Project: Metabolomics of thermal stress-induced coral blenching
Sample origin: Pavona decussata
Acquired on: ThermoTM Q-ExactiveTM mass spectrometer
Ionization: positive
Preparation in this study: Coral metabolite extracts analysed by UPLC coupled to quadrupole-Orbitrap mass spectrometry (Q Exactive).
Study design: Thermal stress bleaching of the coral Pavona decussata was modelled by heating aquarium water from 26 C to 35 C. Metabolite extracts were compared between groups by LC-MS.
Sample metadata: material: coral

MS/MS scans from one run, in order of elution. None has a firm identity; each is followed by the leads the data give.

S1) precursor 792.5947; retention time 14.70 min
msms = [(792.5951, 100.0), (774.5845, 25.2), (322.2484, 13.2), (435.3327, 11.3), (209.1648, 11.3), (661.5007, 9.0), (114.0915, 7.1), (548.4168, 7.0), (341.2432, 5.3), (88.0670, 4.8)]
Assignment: Neutral losses: H2O to 774.5845. Low-mass fragments fit 114.0915 C6H12NO+.

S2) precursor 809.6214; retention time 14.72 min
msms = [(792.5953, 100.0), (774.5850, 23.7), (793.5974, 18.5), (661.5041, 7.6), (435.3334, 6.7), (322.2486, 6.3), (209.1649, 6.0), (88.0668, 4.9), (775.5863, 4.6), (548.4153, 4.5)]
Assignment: Neutral losses: NH3 to 792.5953, H2O + NH3 to 774.5850.

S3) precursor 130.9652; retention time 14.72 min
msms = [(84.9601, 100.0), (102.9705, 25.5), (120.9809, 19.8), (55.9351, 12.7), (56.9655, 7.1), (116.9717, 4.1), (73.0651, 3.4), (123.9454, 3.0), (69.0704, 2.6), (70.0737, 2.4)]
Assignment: Reads as inorganic or metal-containing ion.

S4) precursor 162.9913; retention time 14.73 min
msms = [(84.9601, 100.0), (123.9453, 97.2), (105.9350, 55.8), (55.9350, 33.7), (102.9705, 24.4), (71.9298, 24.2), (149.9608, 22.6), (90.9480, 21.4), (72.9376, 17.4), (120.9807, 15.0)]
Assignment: Reads as inorganic or metal-containing ion.

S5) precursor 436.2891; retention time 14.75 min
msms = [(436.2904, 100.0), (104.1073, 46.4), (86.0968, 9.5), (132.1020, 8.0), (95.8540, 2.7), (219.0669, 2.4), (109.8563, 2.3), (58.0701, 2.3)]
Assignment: Low-mass fragments fit 132.1020 C6H14NO2+, 104.1073 C5H14NO+, 86.0968 C5H12N+. Commonly read as 104.1073 (choline), 86.0968 (leucine or isoleucine immonium), though other structures fit. Formula candidates: C25H42NO3S+ 0.18; C21H42NO8+ 0.13.

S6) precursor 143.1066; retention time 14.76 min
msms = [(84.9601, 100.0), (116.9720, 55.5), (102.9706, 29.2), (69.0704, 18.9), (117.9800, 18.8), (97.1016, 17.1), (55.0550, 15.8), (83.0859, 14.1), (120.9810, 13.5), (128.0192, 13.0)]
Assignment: Neutral losses: CH2O2 to 97.1016, C2H4O2 to 83.0859. Assigned ions: 97.1016 C7H13+, 69.0704 C5H9+. Likely formula C8H14O2 ([M+H]+, ion C8H15O2+). Much of the strong signal is not assigned to this ion.

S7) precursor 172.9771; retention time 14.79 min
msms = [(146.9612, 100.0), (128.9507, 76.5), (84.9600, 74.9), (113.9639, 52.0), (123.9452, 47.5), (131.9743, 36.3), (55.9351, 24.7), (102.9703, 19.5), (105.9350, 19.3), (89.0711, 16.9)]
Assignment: Reads as inorganic or metal-containing ion.

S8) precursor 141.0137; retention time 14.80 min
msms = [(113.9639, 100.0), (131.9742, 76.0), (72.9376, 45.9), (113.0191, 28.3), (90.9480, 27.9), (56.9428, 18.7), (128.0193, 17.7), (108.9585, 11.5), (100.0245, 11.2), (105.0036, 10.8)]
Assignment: Reads as inorganic or metal-containing ion.
